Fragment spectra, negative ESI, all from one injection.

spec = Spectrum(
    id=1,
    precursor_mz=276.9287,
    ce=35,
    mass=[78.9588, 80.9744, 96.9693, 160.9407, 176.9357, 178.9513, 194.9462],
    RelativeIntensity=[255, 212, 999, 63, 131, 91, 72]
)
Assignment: Reads as inorganic or metal-containing ion. Retention time: 55 s.

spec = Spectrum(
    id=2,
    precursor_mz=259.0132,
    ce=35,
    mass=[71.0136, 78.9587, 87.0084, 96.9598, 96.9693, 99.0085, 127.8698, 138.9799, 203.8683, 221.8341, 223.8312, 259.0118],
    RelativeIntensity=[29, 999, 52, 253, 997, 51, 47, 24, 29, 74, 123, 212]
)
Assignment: Reads as inorganic or metal-containing ion. The spectrum may be mixed. Retention time: 59 s.

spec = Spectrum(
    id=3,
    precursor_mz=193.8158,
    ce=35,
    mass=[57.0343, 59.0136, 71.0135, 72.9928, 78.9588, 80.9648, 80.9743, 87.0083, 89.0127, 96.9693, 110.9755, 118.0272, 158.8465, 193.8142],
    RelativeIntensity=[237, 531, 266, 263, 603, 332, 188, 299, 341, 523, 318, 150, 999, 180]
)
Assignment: Not annotated. Retention time: 54 s.

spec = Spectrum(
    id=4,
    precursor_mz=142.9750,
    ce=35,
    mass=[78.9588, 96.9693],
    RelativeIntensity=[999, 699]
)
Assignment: Tentative composition CH4O6P-. Retention time: 57 s.
Peaks:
  m/z 96.9693 H2O4P- loss of CH2O2
  m/z 78.9588 O3P- loss of CH2O2 + H2O

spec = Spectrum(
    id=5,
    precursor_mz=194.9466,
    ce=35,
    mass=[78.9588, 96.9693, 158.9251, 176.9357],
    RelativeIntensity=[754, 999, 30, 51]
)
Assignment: Reads as inorganic or metal-containing ion. Retention time: 54 s.

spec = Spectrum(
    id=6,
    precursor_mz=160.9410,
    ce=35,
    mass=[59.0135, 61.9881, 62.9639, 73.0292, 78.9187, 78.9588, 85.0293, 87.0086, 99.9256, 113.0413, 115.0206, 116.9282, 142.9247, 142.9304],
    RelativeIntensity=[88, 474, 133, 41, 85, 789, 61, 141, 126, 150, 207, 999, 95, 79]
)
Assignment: Reads as inorganic or metal-containing ion. Retention time: 56 s.

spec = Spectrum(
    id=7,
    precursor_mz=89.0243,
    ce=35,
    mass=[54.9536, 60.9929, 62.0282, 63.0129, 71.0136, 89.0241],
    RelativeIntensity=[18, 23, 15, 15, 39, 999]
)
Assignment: C3H5O3-; most likely C3H6O3 as [M-H]-. No structure assigned. Retention time: 60 s.
Possible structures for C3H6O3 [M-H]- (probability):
  18% Dihydroxyacetone, O=C(CO)CO
  82% other
Peaks:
  m/z 89.0241 C3H5O3- (precursor)
  m/z 71.0136 C3H3O2- loss of H2O
  m/z 60.9929 CHO3- loss of C2H4

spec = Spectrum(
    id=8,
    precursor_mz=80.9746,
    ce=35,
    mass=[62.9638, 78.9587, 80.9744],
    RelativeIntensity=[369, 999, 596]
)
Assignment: Composition H2O3P-; not identified further. Possibly formed in the source. Retention time: 56 s.

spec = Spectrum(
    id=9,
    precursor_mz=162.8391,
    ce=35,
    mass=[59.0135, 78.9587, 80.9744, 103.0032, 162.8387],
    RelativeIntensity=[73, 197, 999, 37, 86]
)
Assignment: Reads as inorganic or metal-containing ion. Retention time: 54 s.

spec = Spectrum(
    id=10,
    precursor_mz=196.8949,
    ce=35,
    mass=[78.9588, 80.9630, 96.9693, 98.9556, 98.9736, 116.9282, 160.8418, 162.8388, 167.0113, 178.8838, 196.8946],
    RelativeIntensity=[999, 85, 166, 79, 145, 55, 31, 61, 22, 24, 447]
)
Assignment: Reads as inorganic or metal-containing ion. Retention time: 55 s.

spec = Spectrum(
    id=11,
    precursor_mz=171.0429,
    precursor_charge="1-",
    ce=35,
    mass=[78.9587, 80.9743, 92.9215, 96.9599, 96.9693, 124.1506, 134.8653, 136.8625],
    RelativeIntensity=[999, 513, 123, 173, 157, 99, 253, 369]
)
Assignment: Reads as inorganic or metal-containing ion. Retention time: 59 s.

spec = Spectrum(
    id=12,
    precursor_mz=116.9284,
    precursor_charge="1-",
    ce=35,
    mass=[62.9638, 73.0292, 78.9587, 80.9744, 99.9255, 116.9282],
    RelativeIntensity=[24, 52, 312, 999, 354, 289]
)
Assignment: Reads as inorganic or metal-containing ion. Retention time: 55 s.

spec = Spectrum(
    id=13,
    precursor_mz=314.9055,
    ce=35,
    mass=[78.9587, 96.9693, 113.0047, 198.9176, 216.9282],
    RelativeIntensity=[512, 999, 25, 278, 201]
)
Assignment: Reads as inorganic or metal-containing ion. Retention time: 58 s.

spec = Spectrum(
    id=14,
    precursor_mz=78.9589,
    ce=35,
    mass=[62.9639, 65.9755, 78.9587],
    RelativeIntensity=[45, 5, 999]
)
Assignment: Composition O3P-; not identified further. Possibly formed in the source. Retention time: 57 s.

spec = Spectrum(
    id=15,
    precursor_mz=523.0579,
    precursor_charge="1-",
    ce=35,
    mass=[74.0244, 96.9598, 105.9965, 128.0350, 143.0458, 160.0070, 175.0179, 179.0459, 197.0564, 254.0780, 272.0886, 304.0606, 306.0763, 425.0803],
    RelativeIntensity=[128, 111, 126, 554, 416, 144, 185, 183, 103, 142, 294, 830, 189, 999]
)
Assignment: Neutral losses: H3PO4 to 425.0803. Retention time: 53 s.

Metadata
Species: Homo sapiens
Mass spectrometer: Thermo Fusion Tribrid Orbitrap
Sample: clinical group: non-IBD control; material: colon biopsy; treatment: none (non-IBD control); sample source: Biopsy; chromatography: Reversed phase; ACQUITY UPLC CSH C18 (100 x 1 mm, 1.7 um); factor: Control
Dataset: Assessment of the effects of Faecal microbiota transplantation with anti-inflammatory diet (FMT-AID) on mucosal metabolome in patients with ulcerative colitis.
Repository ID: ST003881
